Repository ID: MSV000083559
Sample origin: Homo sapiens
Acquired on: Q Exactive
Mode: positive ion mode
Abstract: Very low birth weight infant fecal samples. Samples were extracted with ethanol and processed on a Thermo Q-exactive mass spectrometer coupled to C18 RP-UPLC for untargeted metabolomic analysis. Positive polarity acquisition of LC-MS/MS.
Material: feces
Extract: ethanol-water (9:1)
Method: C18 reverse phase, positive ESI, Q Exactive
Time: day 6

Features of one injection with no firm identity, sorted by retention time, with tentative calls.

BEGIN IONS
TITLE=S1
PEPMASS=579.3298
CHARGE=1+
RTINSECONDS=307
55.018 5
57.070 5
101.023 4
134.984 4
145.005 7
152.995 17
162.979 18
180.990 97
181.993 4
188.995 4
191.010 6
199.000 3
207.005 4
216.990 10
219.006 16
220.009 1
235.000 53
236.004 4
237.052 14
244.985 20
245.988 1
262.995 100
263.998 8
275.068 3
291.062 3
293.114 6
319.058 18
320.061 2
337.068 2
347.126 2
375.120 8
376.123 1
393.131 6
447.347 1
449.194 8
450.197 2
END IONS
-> Tentative composition C28H52O10P+. (p = 0.67).
Annotated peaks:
55.018 C3H3O+
57.070 C4H9+
145.005 C5H6O3P+
152.995 C3H6O5P+
162.979 C4H4O5P+
180.990 C4H6O6P+
188.995 C6H6O5P+
191.010 C6H8O5P+
207.005 C6H8O6P+
216.990 C7H6O6P+
219.006 C7H8O6P+
235.000 C7H8O7P+
237.052 C8H14O6P+
244.985 C8H6O7P+
262.995 C8H8O8P+
293.114 C12H22O6P+
393.131 C16H26O9P+
449.194 C20H34O9P+

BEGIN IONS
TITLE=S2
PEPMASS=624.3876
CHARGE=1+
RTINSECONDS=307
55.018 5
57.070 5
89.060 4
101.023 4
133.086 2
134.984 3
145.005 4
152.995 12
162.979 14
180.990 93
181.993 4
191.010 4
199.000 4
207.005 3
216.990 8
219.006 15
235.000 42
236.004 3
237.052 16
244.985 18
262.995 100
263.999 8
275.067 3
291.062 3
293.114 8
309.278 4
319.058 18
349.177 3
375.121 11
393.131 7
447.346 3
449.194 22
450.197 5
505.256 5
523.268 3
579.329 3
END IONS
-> Tentative composition C30H59NO10P+. (p = 0.67).
Annotated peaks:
55.018 C3H3O+
57.070 C4H9+
152.995 C3H6O5P+
162.979 C4H4O5P+
180.990 C4H6O6P+
216.990 C7H6O6P+
219.006 C7H8O6P+
235.000 C7H8O7P+
237.052 C8H14O6P+
244.985 C8H6O7P+
262.995 C8H8O8P+
293.114 C12H22O6P+
319.058 C12H16O8P+

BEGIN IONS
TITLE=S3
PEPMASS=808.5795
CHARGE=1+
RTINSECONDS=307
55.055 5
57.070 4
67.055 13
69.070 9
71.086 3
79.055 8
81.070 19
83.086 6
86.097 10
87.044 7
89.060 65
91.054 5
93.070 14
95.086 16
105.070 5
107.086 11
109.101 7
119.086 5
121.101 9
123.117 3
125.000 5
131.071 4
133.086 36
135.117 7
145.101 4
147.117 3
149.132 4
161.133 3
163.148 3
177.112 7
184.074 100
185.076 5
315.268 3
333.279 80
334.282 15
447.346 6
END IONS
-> Tentative composition C44H84NNaO8P+. This scan alone may not settle the call. (p = 0.68).
Annotated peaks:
55.055 C4H7+
67.055 C5H7+
69.070 C5H9+
79.055 C6H7+
81.070 C6H9+
83.086 C6H11+
86.097 C5H12N+
87.044 C4H7O2+
91.054 C7H7+
93.070 C7H9+
95.086 C7H11+
105.070 C8H9+
107.086 C8H11+
109.101 C8H13+
119.086 C9H11+
121.101 C9H13+
135.117 C10H15+
149.132 C11H17+

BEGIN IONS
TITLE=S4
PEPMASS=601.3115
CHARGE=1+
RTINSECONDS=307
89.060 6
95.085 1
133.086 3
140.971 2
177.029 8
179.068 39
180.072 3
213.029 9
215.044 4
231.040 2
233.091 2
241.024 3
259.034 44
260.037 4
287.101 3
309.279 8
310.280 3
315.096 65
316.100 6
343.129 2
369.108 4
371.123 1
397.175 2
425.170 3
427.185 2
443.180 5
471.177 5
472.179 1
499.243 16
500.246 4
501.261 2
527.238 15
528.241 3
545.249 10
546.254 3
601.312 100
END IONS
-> Ion C28H51NaO10P+, likely [M+Na]+ of C28H51O10P; structure open. (p = 0.83).
Annotated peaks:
89.060 C4H9O2+
177.029 C4H11NaO4P+
179.068 C8H12NaO3+
213.029 C7H11NaO4P+
215.044 C7H13NaO4P+
241.024 C8H11NaO5P+
259.034 C8H13NaO6P+
315.096 C12H21NaO6P+
369.108 C15H23NaO7P+
425.170 C19H31NaO7P+
443.180 C19H33NaO8P+
471.177 C20H33NaO9P+
499.243 C23H41NaO8P+
527.238 C24H41NaO9P+
545.249 C24H43NaO10P+
601.312 C28H51NaO10P+ precursor

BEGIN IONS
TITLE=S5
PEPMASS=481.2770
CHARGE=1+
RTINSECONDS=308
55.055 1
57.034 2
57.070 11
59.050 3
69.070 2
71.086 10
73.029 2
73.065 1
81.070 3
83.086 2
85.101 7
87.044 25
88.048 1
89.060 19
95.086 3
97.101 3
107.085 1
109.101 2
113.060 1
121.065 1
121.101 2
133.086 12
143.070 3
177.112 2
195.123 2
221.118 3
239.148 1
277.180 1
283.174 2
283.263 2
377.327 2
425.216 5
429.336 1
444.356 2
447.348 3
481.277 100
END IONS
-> Ion C24H42NaO8+, likely [M+Na]+ of C24H42O8; structure open. Another ion of the same compound would help confirm this. (p = 0.90).
Annotated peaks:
55.055 C4H7+
57.034 C3H5O+
57.070 C4H9+
59.050 C3H7O+
69.070 C5H9+
71.086 C5H11+
73.029 C3H5O2+
73.065 C4H9O+
81.070 C6H9+
83.086 C6H11+
85.101 C6H13+
87.044 C4H7O2+
89.060 C4H9O2+
95.086 C7H11+
97.101 C7H13+
107.085 C8H11+
109.101 C8H13+
113.060 C6H9O2+
121.065 C8H9O+
121.101 C9H13+
143.070 C7H11O3+
177.112 C8H17O4+
195.123 C8H19O5+
221.118 C13H17O3+
239.148 C10H23O6+
277.180 C17H25O3+
283.174 C12H27O7+
283.263 C18H35O2+
425.216 C20H34NaO8+
481.277 C24H42NaO8+ precursor

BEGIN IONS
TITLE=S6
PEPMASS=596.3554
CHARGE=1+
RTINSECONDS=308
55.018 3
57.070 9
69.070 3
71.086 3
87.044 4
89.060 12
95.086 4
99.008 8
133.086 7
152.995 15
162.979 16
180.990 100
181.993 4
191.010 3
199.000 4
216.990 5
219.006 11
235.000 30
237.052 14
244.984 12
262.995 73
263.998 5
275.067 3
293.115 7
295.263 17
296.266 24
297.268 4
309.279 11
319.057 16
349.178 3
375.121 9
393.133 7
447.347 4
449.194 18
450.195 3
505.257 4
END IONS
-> Ion C28H55NO10P+, likely [M+NH4]+ of C28H51O10P; structure open. (p = 0.78).
Structure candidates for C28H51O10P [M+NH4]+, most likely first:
CCCCOC(=O)CC(C(=O)OCCCC)P(=O)(OCCCC)C(CC(=O)OCCCC)C(=O)OCCCC (in silico), p=0.16
something else, p=0.84
Annotated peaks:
57.070 C4H9+
89.060 C4H9O2+
99.008 C4H3O3+
152.995 C3H6O5P+
162.979 C4H4O5P+
180.990 C4H6O6P+
199.000 C4H8O7P+
216.990 C7H6O6P+
219.006 C7H8O6P+
235.000 C7H8O7P+
237.052 C8H14O6P+
244.984 C8H6O7P+
262.995 C8H8O8P+
293.115 C12H22O6P+
295.263 C19H35O2+
309.279 C20H37O2+
319.057 C12H16O8P+

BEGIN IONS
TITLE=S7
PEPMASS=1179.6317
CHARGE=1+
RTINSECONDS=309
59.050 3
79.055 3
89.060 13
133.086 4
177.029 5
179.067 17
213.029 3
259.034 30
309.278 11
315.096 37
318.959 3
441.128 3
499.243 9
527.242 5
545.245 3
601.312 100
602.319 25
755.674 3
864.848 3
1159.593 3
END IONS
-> Tentative composition C56H102NaO20P2+. Another ion of the same compound would help confirm this. Much of the strong signal is not assigned to this ion.

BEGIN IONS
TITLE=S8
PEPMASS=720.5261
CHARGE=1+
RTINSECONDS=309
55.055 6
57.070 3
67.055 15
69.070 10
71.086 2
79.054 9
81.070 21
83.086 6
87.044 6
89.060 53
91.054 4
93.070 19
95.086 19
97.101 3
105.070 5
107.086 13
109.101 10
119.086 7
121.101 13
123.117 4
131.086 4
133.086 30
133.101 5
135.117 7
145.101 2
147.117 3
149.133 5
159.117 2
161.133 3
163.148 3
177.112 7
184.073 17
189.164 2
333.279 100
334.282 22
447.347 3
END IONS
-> Low-mass fragments fit 135.117 C10H15+, 121.101 C9H13+, 119.086 C9H11+, 109.101 C8H13+, 107.086 C8H11+, 95.086 C7H11+, 93.070 C7H9+, 89.060 C4H9O2+, 87.044 C4H7O2+, 83.086 C6H11+, 81.070 C6H9+, 79.054 C6H7+, 69.070 C5H9+, 67.055 C5H7+, 55.055 C4H7+. Commonly read as 89.060 (polyethylene glycol unit), though other structures fit. Candidate ion formulas, none certain: C38H74NO11+ 0.20.

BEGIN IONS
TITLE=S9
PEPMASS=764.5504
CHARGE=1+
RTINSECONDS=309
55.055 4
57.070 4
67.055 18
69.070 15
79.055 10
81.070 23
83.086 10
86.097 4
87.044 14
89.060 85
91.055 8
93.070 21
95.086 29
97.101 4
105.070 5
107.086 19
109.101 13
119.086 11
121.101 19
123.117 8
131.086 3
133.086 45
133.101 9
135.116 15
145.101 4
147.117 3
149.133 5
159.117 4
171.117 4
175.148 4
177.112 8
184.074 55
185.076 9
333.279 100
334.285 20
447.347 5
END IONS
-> Low-mass fragments fit 135.116 C10H15+, 123.117 C9H15+, 121.101 C9H13+, 119.086 C9H11+, 109.101 C8H13+, 107.086 C8H11+, 105.070 C8H9+, 95.086 C7H11+, 93.070 C7H9+, 91.055 C7H7+, 89.060 C4H9O2+, 87.044 C4H7O2+, 83.086 C6H11+, 81.070 C6H9+, 79.055 C6H7+, 69.070 C5H9+, 67.055 C5H7+. Commonly read as 89.060 (polyethylene glycol unit), though other structures fit.

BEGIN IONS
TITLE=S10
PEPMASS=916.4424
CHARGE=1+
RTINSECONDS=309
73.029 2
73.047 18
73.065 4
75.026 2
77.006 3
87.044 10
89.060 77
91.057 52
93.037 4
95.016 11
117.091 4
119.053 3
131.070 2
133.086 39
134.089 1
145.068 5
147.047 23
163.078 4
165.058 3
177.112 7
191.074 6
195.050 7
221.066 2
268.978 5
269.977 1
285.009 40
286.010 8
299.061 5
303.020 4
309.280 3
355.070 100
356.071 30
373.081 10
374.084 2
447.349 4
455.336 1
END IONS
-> Low-mass fragments fit 89.060 C4H9O2+, 87.044 C4H7O2+. Commonly read as 89.060 (polyethylene glycol unit), though other structures fit.

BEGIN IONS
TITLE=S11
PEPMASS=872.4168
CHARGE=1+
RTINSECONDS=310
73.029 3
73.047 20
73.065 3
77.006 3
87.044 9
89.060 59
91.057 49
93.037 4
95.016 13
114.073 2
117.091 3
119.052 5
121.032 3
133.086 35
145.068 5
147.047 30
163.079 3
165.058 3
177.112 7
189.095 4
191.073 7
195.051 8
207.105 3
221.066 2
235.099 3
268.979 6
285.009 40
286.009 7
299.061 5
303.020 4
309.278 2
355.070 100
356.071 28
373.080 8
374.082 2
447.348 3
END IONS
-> Reads as siloxane background ion. This scan alone may not settle the call. (p = 0.93)

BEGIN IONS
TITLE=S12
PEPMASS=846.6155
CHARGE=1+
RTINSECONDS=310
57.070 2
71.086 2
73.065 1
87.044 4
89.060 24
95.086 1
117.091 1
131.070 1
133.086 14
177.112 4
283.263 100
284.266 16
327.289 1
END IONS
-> Likely CCCCCCCCCCCCCCCC(=O)OCCOCCOCCOCCOCCOCCOCCOCCOCCOCCOCCOCCOCCO or a close isomer (C42H84O15, [M+NH4]+). (p = 0.74).
Structure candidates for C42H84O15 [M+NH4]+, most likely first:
CCCCCCCCCCCCCCCC(=O)OCCOCCOCCOCCOCCOCCOCCOCCOCCOCCOCCOCCOCCO, p=0.74
something else, p=0.26
Annotated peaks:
87.044 C4H7O2+
89.060 C4H9O2+
283.263 C18H35O2+

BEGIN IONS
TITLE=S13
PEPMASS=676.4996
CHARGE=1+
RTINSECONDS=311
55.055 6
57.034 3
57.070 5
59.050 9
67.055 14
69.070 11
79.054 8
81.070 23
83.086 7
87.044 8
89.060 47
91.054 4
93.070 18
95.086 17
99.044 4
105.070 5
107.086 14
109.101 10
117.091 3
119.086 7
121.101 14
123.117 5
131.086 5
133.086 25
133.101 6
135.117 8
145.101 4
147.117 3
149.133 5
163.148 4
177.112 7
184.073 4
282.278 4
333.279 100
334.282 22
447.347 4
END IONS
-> Tentatively CCCCCCCCCCCCc1ccc(OCCOCCOCCOCCOCCOCCOCCOCCOCCO)cc1 or a related isomer (C36H66O10, [M+NH4]+). This scan alone may not settle the call. (p = 0.51).
Structure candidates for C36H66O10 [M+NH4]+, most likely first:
CCCCCCCCCCCCc1ccc(OCCOCCOCCOCCOCCOCCOCCOCCOCCO)cc1, p=0.25
something else, p=0.75
Annotated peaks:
55.055 C4H7+
57.070 C4H9+
59.050 C3H7O+
67.055 C5H7+
69.070 C5H9+
79.054 C6H7+
81.070 C6H9+
83.086 C6H11+
87.044 C4H7O2+
91.054 C7H7+
93.070 C7H9+
95.086 C7H11+
105.070 C8H9+
107.086 C8H11+
109.101 C8H13+
119.086 C9H11+
121.101 C9H13+
123.117 C9H15+
131.086 C10H11+
135.117 C10H15+
145.101 C11H13+
149.133 C11H17+
333.279 C22H37O2+

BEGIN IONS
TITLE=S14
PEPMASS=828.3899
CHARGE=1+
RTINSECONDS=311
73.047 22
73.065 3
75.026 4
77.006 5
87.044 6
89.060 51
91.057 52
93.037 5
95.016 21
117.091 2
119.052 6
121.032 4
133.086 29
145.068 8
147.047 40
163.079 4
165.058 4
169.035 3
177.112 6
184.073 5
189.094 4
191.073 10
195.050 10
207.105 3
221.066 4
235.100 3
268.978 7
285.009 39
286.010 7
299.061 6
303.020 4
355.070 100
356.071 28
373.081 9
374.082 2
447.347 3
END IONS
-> Low-mass fragments fit 89.060 C4H9O2+, 87.044 C4H7O2+. Commonly read as 89.060 (polyethylene glycol unit), though other structures fit.

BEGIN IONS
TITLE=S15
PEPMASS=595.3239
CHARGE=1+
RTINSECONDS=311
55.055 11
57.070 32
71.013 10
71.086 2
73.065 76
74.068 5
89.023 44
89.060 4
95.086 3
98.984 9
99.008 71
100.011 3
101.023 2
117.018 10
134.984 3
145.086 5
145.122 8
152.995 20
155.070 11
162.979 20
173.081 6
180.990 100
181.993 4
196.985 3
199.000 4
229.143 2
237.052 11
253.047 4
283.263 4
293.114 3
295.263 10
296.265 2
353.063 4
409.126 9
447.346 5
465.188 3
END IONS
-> Low-mass fragments fit 99.008 C4H3O3+, 89.023 C3H5O3+, 73.065 C4H9O+, 71.013 C3H3O2+, 57.070 C4H9+, 55.055 C4H7+. Candidate ion formulas, none certain: C28H52O11P+ 0.13; C33H48NaO8+ 0.12.

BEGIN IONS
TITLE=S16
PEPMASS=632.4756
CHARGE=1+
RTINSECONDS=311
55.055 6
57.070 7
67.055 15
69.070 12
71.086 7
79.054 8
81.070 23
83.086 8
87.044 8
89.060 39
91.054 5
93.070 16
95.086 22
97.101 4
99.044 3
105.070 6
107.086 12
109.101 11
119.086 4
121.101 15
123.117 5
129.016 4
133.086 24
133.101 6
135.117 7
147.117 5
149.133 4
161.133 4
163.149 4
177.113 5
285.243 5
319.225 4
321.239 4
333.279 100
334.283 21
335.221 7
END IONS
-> Ion C34H66NO9+, likely [M+NH4]+ of C34H62O9; structure open. This scan alone may not settle the call. (p = 0.83).
Annotated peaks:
55.055 C4H7+
57.070 C4H9+
67.055 C5H7+
69.070 C5H9+
71.086 C5H11+
79.054 C6H7+
81.070 C6H9+
83.086 C6H11+
87.044 C4H7O2+
91.054 C7H7+
93.070 C7H9+
95.086 C7H11+
105.070 C8H9+
107.086 C8H11+
109.101 C8H13+
121.101 C9H13+
123.117 C9H15+
135.117 C10H15+
147.117 C11H15+
149.133 C11H17+
161.133 C12H17+
163.149 C12H19+
285.243 C17H33O3+
333.279 C22H37O2+
335.221 C20H31O4+
